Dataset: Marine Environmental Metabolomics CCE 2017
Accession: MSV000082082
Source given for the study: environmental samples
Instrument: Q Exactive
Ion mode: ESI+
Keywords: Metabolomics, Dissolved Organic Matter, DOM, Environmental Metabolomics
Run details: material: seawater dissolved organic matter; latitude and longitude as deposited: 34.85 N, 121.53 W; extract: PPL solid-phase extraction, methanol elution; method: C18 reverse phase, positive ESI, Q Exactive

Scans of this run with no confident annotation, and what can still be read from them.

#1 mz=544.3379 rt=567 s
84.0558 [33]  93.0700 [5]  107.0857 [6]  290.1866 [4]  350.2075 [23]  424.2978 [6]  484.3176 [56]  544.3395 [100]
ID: Small ions: 107.0857 C8H11+, 93.0700 C7H9+, 84.0558 C3H6N3+.

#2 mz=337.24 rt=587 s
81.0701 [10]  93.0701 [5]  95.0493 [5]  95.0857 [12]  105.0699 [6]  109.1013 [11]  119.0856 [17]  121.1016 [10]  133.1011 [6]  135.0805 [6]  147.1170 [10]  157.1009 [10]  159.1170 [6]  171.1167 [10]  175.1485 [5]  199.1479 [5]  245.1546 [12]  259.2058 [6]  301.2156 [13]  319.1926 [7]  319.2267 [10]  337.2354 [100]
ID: Small ions: 147.1170 C11H15+, 135.0805 C9H11O+, 119.0856 C9H11+, 109.1013 C8H13+, 105.0699 C8H9+, 95.0857 C7H11+, 95.0493 C6H7O+, 93.0701 C7H9+, 81.0701 C6H9+.

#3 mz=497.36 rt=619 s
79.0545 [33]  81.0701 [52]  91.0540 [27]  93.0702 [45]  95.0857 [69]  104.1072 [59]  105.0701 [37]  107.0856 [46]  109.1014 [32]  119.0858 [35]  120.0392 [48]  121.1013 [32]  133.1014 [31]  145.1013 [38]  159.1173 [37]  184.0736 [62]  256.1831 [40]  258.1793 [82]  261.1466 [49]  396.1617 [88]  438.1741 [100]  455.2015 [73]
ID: Small ions: 119.0858 C9H11+, 109.1014 C8H13+, 107.0856 C8H11+, 105.0701 C8H9+, 104.1072 C5H14NO+, 95.0857 C7H11+, 93.0702 C7H9+, 91.0540 C7H7+, 81.0701 C6H9+, 79.0545 C6H7+. Commonly read as 104.1072 (choline), 91.0540 (benzyl or tropylium), though other structures fit.

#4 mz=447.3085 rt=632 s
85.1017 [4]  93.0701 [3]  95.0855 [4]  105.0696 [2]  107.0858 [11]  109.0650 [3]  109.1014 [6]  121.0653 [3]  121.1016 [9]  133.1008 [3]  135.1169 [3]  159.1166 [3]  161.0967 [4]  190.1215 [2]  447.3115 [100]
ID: Small ions: 135.1169 C10H15+, 121.0653 C8H9O+, 109.1014 C8H13+, 109.0650 C7H9O+, 107.0858 C8H11+, 105.0696 C8H9+, 95.0855 C7H11+, 93.0701 C7H9+, 85.1017 C6H13+.

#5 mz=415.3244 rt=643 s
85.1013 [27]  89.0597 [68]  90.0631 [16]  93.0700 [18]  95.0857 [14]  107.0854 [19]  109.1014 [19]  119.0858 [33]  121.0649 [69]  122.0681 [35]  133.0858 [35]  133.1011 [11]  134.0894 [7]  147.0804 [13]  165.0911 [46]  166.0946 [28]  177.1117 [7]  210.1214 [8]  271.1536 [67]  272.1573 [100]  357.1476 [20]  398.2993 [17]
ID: Likely formula C23H40O5 ([M+NH4]+, ion C23H44NO5+). What was isolated is the M+1 isotope of that ion.

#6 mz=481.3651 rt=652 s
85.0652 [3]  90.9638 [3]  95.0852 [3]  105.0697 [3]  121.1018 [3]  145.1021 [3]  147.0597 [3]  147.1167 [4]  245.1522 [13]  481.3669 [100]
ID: Small ions: 147.1167 C11H15+, 105.0697 C8H9+, 95.0852 C7H11+, 85.0652 C5H9O+.

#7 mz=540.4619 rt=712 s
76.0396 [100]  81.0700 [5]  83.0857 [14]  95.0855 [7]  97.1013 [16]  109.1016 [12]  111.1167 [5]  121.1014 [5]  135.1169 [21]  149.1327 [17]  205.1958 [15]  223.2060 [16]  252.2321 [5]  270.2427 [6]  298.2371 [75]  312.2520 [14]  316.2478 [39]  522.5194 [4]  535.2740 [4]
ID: Small ions: 149.1327 C11H17+, 135.1169 C10H15+, 109.1016 C8H13+, 97.1013 C7H13+, 95.0855 C7H11+, 83.0857 C6H11+, 76.0396 C2H6NO2+.
